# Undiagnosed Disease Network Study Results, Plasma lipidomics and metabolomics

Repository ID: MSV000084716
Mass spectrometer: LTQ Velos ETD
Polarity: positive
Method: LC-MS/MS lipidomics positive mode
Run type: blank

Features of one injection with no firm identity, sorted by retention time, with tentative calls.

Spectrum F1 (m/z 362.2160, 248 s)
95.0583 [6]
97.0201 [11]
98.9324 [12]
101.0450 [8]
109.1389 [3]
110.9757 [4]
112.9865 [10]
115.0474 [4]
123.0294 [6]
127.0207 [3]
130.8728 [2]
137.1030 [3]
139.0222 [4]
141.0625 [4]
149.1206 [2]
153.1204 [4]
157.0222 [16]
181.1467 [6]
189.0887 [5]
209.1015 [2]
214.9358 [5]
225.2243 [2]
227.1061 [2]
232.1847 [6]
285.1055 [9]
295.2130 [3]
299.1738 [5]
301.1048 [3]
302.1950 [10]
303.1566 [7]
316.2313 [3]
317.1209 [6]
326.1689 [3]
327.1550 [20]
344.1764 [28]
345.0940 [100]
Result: Best ion formula, uncertain: C17H32NO7+. This scan alone may not settle the call. Much of the strong signal is not assigned to this ion.

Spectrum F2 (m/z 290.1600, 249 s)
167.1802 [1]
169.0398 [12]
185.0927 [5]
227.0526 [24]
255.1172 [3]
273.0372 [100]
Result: The ion is C13H24NO6+. This scan alone may not settle the call. Much of the strong signal is not assigned to this ion.

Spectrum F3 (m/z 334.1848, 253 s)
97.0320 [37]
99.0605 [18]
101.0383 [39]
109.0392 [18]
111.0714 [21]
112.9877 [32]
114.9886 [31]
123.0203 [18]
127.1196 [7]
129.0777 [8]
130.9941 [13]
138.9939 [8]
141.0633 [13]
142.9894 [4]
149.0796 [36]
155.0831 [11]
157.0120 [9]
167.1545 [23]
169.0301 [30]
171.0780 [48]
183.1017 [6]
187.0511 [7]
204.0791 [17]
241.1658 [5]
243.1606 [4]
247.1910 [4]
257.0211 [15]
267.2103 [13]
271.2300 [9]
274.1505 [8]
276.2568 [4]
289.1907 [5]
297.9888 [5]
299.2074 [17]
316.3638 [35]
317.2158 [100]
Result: The ion is C15H28NO7+. This scan alone may not settle the call. Much of the strong signal is not assigned to this ion.

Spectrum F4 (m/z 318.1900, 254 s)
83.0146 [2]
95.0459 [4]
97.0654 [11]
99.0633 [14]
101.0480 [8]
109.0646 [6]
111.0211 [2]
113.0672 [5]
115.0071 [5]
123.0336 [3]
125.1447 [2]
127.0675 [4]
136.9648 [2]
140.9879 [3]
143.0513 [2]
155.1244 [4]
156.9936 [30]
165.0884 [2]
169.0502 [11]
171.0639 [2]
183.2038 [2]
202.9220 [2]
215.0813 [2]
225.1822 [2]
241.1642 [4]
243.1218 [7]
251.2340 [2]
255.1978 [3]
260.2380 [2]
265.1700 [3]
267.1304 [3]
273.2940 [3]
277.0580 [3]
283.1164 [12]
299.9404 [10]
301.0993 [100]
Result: The ion is C15H28NO6+. This scan alone may not settle the call. Much of the strong signal is not assigned to this ion.

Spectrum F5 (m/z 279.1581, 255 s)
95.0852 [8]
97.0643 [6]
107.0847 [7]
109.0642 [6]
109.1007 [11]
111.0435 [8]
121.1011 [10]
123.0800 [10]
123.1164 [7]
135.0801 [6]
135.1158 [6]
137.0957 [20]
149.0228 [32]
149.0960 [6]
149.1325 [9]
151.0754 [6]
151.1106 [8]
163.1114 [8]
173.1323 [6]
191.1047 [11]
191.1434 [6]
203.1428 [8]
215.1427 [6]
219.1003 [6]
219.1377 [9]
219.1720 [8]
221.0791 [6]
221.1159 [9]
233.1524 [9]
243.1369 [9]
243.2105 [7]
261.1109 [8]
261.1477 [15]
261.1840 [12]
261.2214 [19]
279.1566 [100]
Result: C16H23O4+; most likely C16H22O4 as [M+H]+. No structure assigned.
Peak assignments: 95.0852 = C7H11+ loss of C9H12O4; 97.0643 = C6H9O+ loss of C10H14O3; 107.0847 = C8H11+ loss of C8H12O4; 109.0642 = C7H9O+ loss of C9H14O3; 109.1007 = C8H13+ loss of C8H10O4; 111.0435 = C6H7O2+ loss of C10H16O2; 121.1011 = C9H13+ loss of C7H10O4; 123.0800 = C8H11O+ loss of C8H12O3; 123.1164 = C9H15+ loss of C7H8O4; 135.0801 = C9H11O+ loss of C7H12O3; 135.1158 = C10H15+ loss of C6H8O4; 137.0957 = C9H13O+ loss of C7H10O3; 149.0228 = C8H5O3+ loss of C8H18O; 149.0960 = C10H13O+ loss of C6H10O3; 149.1325 = C11H17+ loss of C5H6O4; 151.0754 = C9H11O2+ loss of C7H12O2; 151.1106 = C10H15O+ loss of C6H8O3; 163.1114 = C11H15O+ loss of C5H8O3; 173.1323 = C13H17+ loss of C3H6O4; 191.1434 = C13H19O+ loss of C3H4O3; 203.1428 = C14H19O+ loss of C2H4O3; 215.1427 = C15H19O+ loss of CH2O2 + H2O; 219.1003 = C13H15O3+ loss of C3H8O; 219.1377 = C14H19O2+ loss of C2H4O2; 221.0791 = C12H13O4+ loss of C4H10; 221.1159 = C13H17O3+ loss of C3H6O; 233.1524 = C15H21O2+ loss of CH2O2; 243.1369 = C16H19O2+ loss of 2 H2O; 261.1477 = C16H21O3+ loss of H2O; 279.1566 = C16H23O4+ (precursor)
Structure candidates for C16H22O4 [M+H]+, most likely first: Dibutyl phthalate, CCCCOC(=O)c1ccccc1C(=O)OCCCC, p=0.16; Octyl hydrogen phthalate, CCCCCCCCOC(=O)c1ccccc1C(=O)O, p=0.07; MEHP, CCCCC(CC)COC(=O)c1ccccc1C(=O)O, p=0.05; Diisobutyl phthalate, CC(C)COC(=O)c1ccccc1C(=O)OCC(C)C, p=0.04; Dibutyl terephthalate, CCCCOC(=O)c1ccc(C(=O)OCCCC)cc1, p=0.03; something else, p=0.65

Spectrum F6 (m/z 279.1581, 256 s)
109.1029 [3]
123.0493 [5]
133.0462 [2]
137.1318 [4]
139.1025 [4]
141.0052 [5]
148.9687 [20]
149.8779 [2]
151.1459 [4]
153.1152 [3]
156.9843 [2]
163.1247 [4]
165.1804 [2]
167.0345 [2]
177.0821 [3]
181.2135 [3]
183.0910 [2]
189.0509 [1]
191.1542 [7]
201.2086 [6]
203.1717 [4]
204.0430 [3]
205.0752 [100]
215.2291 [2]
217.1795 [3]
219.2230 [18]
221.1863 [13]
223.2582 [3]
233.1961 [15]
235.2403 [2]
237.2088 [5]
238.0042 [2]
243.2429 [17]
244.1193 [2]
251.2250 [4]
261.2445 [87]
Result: The ion is C16H23O4+. This scan alone may not settle the call. Much of the strong signal is not assigned to this ion.

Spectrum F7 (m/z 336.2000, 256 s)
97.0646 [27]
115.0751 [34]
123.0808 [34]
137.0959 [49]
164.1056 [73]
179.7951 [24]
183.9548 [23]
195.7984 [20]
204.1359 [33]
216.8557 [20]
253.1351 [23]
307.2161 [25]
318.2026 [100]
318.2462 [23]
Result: Best ion formula, uncertain: C15H30NO7+. Another ion of the same compound would help confirm this.

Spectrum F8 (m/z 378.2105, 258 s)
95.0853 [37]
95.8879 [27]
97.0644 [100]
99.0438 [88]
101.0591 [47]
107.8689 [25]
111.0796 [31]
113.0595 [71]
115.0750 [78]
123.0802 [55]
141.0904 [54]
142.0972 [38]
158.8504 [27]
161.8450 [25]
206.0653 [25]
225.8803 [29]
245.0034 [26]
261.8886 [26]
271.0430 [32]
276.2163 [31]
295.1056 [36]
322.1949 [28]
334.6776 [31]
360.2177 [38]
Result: Best ion formula, uncertain: C17H32NO8+. This scan alone may not settle the call.
Peak assignments: 95.0853 = C7H11+; 97.0644 = C6H9O+; 99.0438 = C5H7O2+; 101.0591 = C5H9O2+; 111.0796 = C7H11O+; 113.0595 = C6H9O2+; 115.0750 = C6H11O2+; 123.0802 = C8H11O+; 141.0904 = C8H13O2+; 206.0653 = C7H12NO6+ loss of C10H20O2; 276.2163 = C14H30NO4+ loss of C3H2O4

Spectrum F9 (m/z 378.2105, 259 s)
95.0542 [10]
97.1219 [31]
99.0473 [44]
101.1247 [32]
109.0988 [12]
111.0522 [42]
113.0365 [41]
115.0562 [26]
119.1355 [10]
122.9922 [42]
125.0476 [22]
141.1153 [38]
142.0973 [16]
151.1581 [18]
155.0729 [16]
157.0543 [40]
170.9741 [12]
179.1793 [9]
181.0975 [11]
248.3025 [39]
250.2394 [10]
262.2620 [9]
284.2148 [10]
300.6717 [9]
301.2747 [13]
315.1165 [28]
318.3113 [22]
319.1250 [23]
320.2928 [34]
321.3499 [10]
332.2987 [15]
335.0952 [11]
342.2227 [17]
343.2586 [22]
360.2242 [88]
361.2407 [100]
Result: Best ion formula, uncertain: C17H32NO8+. This scan alone may not settle the call. Much of the strong signal is not assigned to this ion.

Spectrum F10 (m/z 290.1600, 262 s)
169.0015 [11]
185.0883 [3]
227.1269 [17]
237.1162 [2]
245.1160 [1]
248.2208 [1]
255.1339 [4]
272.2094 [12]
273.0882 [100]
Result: The ion is C13H24NO6+. This scan alone may not settle the call. Much of the strong signal is not assigned to this ion.

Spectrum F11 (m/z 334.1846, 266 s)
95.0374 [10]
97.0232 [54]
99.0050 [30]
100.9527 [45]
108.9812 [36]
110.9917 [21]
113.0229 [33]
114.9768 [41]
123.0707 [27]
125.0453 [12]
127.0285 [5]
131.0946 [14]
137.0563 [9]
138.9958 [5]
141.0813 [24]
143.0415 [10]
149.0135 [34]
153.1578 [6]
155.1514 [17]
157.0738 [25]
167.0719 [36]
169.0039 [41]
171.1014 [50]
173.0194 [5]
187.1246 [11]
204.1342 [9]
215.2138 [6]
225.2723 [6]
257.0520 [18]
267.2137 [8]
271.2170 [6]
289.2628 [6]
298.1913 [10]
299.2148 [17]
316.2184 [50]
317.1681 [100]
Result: Best ion formula, uncertain: C15H28NO7+. This scan alone may not settle the call. Much of the strong signal is not assigned to this ion.

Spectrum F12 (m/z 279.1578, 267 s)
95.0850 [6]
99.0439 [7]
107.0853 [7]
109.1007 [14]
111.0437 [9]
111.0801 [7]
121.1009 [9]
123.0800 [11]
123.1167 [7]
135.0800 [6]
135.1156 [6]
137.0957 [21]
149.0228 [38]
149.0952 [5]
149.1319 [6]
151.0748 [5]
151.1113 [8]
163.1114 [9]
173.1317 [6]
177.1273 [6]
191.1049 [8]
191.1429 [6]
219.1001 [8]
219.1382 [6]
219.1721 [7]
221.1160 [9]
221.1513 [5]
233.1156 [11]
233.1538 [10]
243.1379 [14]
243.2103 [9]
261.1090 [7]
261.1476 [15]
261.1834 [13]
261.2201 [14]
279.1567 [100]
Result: C16H23O4+; most likely C16H22O4 as [M+H]+. No structure assigned.
Peak assignments: 95.0850 = C7H11+ loss of C9H12O4; 99.0439 = C5H7O2+ loss of C11H16O2; 107.0853 = C8H11+ loss of C8H12O4; 109.1007 = C8H13+ loss of C8H10O4; 111.0437 = C6H7O2+ loss of C10H16O2; 111.0801 = C7H11O+ loss of C9H12O3; 121.1009 = C9H13+ loss of C7H10O4; 123.0800 = C8H11O+ loss of C8H12O3; 123.1167 = C9H15+ loss of C7H8O4; 135.0800 = C9H11O+ loss of C7H12O3; 135.1156 = C10H15+ loss of C6H8O4; 137.0957 = C9H13O+ loss of C7H10O3; 149.0228 = C8H5O3+ loss of C8H18O; 149.0952 = C10H13O+ loss of C6H10O3; 149.1319 = C11H17+ loss of C5H6O4; 151.0748 = C9H11O2+ loss of C7H12O2; 151.1113 = C10H15O+ loss of C6H8O3; 163.1114 = C11H15O+ loss of C5H8O3; 173.1317 = C13H17+ loss of C3H6O4; 177.1273 = C12H17O+ loss of C4H6O3; 191.1429 = C13H19O+ loss of C3H4O3; 219.1001 = C13H15O3+ loss of C3H8O; 219.1382 = C14H19O2+ loss of C2H4O2; 221.1160 = C13H17O3+ loss of C3H6O; 233.1156 = C14H17O3+ loss of C2H6O; 233.1538 = C15H21O2+ loss of CH2O2; 243.1379 = C16H19O2+ loss of 2 H2O; 261.1476 = C16H21O3+ loss of H2O; 279.1567 = C16H23O4+ (precursor)
Structure candidates for C16H22O4 [M+H]+, most likely first: Dibutyl phthalate, CCCCOC(=O)c1ccccc1C(=O)OCCCC, p=0.16; Octyl hydrogen phthalate, CCCCCCCCOC(=O)c1ccccc1C(=O)O, p=0.05; MEHP, CCCCC(CC)COC(=O)c1ccccc1C(=O)O, p=0.04; Diisobutyl phthalate, CC(C)COC(=O)c1ccccc1C(=O)OCC(C)C, p=0.03; bis(but-2-ynyl) octanedioate, CC#CCOC(=O)CCCCCCC(=O)OCC#CC, p=0.03; something else, p=0.69

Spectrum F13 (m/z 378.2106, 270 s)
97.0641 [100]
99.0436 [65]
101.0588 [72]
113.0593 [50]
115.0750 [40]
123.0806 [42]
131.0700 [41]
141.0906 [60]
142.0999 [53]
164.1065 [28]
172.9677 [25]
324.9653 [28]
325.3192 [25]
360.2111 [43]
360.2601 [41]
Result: Best ion formula, uncertain: C17H32NO8+. This scan alone may not settle the call.
Peak assignments: 97.0641 = C6H9O+; 99.0436 = C5H7O2+; 101.0588 = C5H9O2+; 113.0593 = C6H9O2+; 115.0750 = C6H11O2+; 123.0806 = C8H11O+; 131.0700 = C6H11O3+; 141.0906 = C8H13O2+; 164.1065 = C10H14NO+

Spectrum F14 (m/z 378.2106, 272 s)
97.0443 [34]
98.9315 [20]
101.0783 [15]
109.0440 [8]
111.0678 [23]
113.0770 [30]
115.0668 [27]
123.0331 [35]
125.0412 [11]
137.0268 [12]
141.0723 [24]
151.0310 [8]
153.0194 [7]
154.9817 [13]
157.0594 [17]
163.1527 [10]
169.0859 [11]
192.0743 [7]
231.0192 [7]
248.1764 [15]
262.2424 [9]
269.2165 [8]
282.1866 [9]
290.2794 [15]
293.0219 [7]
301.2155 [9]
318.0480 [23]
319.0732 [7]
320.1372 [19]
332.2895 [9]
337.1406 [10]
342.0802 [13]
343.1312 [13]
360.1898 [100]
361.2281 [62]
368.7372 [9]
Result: Best ion formula, uncertain: C17H32NO8+. This scan alone may not settle the call. Much of the strong signal is not assigned to this ion.

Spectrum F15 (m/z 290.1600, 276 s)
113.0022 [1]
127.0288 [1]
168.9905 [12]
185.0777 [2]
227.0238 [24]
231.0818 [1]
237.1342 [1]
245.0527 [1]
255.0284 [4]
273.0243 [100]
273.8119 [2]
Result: The ion is C13H24NO6+. This scan alone may not settle the call. Much of the strong signal is not assigned to this ion.

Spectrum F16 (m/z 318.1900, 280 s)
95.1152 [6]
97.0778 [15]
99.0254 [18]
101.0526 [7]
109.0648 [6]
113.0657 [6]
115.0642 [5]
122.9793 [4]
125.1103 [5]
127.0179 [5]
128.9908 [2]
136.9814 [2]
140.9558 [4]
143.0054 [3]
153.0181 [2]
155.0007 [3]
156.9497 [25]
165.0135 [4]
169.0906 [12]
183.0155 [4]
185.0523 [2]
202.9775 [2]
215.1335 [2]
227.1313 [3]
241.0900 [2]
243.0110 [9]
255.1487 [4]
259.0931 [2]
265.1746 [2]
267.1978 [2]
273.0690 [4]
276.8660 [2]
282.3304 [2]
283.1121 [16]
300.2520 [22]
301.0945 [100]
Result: The ion is C15H28NO6+. This scan alone may not settle the call. Much of the strong signal is not assigned to this ion.
